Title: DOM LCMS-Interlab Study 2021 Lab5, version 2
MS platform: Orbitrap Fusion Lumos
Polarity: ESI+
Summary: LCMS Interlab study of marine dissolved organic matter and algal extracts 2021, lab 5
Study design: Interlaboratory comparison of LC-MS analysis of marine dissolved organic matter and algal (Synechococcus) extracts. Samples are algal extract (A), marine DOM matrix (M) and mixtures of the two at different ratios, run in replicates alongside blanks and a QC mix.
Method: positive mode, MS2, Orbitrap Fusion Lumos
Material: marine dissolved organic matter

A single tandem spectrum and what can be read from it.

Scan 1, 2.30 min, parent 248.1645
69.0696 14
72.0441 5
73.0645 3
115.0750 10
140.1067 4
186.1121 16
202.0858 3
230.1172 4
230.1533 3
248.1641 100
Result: Tentative composition C15H22NO2+.
Annotated peaks: m/z 69.0696 C5H9+ | m/z 72.0441 C3H6NO+ | m/z 73.0645 C4H9O+ | m/z 115.0750 C6H11O2+ | m/z 140.1067 C8H14NO+ | m/z 230.1533 C15H20NO+ | m/z 248.1641 C15H22NO2+ (precursor)
